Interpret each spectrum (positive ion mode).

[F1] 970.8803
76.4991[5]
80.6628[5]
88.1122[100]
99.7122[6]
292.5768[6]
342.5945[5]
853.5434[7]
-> Best ion formula, uncertain: C62H116NO6+. A better scan would help confirm this. Confidence 0.88.

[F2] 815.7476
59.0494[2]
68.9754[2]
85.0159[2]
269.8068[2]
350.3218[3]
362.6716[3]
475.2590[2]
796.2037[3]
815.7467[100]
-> Ion formula C51H100NaO5+; adduct and structure open. Another ion of the same compound would help confirm this.

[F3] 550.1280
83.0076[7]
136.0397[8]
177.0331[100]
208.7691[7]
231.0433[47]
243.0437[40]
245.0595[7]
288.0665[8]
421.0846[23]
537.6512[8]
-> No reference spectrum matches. No formula scored well. Neutral losses: C5H7NO3 to 421.0846.

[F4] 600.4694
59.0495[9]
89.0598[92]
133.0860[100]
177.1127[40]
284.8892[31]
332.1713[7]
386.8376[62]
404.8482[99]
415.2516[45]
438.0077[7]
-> [M+NH4]+ of C30H62O10; probably Polidocanol, CCCCCCCCCCCCOCCOCCOCCOCCOCCOCCOCCOCCOCCO or a near isomer.

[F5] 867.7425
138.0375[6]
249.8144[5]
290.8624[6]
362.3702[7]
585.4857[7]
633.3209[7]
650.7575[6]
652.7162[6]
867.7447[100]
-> Ion formula C54H100NaO6+; adduct and structure open. Another ion of the same compound would help confirm this.

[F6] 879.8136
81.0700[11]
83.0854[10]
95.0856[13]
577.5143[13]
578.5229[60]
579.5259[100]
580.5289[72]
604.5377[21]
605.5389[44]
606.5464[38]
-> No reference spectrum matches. No formula scored well. By mass alone: 95.0856 C7H11+, 83.0854 C6H11+, 81.0700 C6H9+.

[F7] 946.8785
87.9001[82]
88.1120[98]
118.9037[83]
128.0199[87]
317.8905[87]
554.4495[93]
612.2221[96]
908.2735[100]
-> Best ion formula, uncertain: C60H116NO6+. Some main peaks are unassigned, so the spectrum may be mixed.

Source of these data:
Species: Homo sapiens
Mass spectrometer: Thermo Q Exactive Orbitrap
Preparation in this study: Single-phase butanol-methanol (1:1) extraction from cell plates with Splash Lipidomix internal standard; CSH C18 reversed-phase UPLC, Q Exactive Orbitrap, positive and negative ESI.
Extract: butanol-methanol (1:1)
Strain: LNCaP AI
Material: LNCaP AI cells
Method: positive polarity, reversed-phase C18
Sample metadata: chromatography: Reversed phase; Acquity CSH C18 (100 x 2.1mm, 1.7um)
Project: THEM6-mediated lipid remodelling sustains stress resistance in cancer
